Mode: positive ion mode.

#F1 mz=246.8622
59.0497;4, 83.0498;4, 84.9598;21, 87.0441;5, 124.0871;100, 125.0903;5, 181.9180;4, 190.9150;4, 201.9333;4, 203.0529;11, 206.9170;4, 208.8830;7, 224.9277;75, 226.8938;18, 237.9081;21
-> Likely inorganic or metal-containing ion. (p = 0.80). Retention time: 8.0 min.

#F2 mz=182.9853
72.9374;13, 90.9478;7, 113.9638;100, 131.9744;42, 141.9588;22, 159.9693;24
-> Likely inorganic or metal-containing ion. (p = 0.80). Retention time: 7.9 min.

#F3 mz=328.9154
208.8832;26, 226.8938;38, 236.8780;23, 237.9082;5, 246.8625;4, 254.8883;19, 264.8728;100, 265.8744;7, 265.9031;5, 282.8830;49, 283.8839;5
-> Likely inorganic or metal-containing ion. (p = 0.80). Retention time: 7.9 min.

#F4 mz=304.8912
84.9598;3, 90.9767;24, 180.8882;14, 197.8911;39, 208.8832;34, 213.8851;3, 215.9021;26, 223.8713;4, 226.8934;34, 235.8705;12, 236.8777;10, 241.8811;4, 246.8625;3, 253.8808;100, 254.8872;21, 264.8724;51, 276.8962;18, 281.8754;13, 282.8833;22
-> Likely inorganic or metal-containing ion. (p = 0.80). Retention time: 7.9 min.

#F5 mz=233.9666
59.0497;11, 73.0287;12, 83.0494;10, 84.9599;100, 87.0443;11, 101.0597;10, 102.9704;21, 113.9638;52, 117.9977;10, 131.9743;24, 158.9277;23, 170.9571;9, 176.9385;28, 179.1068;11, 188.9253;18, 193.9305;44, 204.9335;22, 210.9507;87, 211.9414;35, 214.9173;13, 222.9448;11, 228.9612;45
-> Likely inorganic or metal-containing ion. (p = 0.80). Retention time: 7.9 min.

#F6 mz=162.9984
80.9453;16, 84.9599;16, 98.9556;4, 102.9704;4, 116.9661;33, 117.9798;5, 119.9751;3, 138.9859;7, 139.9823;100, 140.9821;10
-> Likely inorganic or metal-containing ion. (p = 0.80). Retention time: 8.1 min.

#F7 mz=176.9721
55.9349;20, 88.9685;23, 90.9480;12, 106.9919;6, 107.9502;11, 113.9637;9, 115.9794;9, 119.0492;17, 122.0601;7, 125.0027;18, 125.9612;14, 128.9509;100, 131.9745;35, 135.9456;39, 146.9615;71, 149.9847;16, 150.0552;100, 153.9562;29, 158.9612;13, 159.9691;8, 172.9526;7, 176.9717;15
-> Likely inorganic or metal-containing ion. This scan alone may not settle the call. (p = 0.78). Retention time: 8.1 min.

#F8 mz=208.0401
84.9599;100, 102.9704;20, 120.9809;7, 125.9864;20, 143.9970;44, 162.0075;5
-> Reads as calcium adduct ion (CaC7H10N3O2+). (p = 0.80). Retention time: 7.9 min.

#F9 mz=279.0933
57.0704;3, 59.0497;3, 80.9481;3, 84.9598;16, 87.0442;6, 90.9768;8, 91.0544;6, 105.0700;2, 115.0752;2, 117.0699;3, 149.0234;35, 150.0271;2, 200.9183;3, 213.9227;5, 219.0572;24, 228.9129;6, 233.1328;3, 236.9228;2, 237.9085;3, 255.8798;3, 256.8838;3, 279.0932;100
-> The ion is C18H16OP+. This scan alone may not settle the call. Retention time: 7.9 min.

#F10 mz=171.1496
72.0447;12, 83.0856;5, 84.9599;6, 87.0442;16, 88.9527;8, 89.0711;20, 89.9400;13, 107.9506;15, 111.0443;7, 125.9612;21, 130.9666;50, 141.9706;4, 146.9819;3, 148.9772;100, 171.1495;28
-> Best ion formula, uncertain: C9H19N2O+. Much of the strong signal is not assigned to this ion. Retention time: 8.2 min.

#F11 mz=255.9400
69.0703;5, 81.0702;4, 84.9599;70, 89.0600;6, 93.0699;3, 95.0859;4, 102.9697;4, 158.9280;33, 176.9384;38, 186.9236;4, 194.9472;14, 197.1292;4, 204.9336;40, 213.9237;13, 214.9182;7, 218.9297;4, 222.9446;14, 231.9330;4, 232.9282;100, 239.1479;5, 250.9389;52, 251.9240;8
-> Likely inorganic or metal-containing ion. (p = 0.80). Retention time: 8.0 min.

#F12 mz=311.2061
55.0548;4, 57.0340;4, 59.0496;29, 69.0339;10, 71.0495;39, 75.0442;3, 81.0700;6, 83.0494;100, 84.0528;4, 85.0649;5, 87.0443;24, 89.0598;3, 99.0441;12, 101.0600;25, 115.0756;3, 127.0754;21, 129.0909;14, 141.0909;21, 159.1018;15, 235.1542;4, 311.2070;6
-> Best ion formula, uncertain: C14H31O7+. (p = 0.64). Retention time: 8.2 min.
Peak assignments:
  m/z 57.0340 C3H5O+
  m/z 59.0496 C3H7O+
  m/z 69.0339 C4H5O+
  m/z 71.0495 C4H7O+
  m/z 81.0700 C6H9+
  m/z 83.0494 C5H7O+
  m/z 85.0649 C5H9O+
  m/z 87.0443 C4H7O2+
  m/z 99.0441 C5H7O2+
  m/z 101.0600 C5H9O2+
  m/z 127.0754 C7H11O2+
  m/z 129.0909 C7H13O2+
  m/z 141.0909 C8H13O2+
  m/z 159.1018 C8H15O3+
  m/z 235.1542 C11H23O5+ (loss of C3H8O2)
  m/z 311.2070 C14H31O7+ precursor
Chance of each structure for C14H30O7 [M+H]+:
  0.16 CC(O)COCC(CO)(COCC(C)O)COCC(C)O
  0.84 none of these

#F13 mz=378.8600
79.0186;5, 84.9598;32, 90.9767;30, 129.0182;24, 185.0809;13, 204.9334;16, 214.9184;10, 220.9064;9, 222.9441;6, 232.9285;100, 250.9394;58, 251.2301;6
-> Likely inorganic or metal-containing ion. (p = 0.80). Retention time: 7.9 min.

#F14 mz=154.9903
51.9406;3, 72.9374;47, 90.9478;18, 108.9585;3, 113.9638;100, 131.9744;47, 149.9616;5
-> Likely inorganic or metal-containing ion. (p = 0.80). Retention time: 7.9 min.

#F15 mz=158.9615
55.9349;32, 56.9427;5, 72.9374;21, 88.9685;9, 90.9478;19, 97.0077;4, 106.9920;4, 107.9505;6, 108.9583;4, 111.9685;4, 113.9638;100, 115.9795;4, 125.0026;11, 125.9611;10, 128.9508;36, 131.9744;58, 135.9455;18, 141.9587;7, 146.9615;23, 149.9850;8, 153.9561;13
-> Likely inorganic or metal-containing ion. (p = 0.80). Retention time: 8.0 min.

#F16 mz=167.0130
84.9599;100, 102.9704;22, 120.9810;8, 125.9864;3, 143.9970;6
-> Reads as calcium adduct ion (CaC5H7N2O2+). (p = 0.89). Retention time: 8.0 min.

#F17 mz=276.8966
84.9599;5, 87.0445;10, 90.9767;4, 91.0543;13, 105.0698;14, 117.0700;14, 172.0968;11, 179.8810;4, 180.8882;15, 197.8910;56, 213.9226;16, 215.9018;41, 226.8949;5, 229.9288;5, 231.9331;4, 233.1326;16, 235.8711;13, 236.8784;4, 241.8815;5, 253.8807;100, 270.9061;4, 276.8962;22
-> Likely inorganic or metal-containing ion. (p = 0.80). Retention time: 8.0 min.

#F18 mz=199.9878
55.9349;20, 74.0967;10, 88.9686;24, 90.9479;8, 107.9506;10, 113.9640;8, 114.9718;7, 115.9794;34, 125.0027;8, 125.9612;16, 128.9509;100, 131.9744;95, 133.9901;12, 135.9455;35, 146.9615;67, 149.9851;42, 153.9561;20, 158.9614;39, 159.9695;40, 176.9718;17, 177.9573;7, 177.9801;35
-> Likely inorganic or metal-containing ion. (p = 0.80). Retention time: 7.8 min.

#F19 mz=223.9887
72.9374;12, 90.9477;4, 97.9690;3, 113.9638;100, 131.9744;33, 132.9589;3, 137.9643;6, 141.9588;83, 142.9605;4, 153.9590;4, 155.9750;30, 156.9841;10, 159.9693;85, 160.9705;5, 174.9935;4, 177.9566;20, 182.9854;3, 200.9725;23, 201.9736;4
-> Likely inorganic or metal-containing ion. (p = 0.80). Retention time: 7.9 min.

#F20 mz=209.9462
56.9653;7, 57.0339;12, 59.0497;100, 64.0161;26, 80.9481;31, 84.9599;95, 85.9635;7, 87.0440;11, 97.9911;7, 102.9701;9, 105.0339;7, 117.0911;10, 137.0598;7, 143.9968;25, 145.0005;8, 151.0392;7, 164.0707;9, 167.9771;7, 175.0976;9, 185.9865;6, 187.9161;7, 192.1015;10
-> Likely inorganic or metal-containing ion. This scan alone may not settle the call. (p = 0.77). Retention time: 7.9 min.

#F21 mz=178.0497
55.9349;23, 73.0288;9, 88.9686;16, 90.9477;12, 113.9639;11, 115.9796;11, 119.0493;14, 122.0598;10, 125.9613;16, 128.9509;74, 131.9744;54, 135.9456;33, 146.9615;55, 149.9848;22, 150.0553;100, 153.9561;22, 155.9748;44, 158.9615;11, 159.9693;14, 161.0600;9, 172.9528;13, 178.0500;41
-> The ion is C9H8NO3+. This scan alone may not settle the call. Much of the strong signal is not assigned to this ion. Retention time: 8.0 min.

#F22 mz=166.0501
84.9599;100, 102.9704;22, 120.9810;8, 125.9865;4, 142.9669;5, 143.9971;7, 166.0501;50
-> Reads as calcium adduct ion (CaC2H12N3O3+). (p = 0.59). Retention time: 8.1 min.

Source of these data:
Species: Homo sapiens
Acquired on: Q Exactive
Extract: ethanol-water (9:1)
Run type: standard
Method: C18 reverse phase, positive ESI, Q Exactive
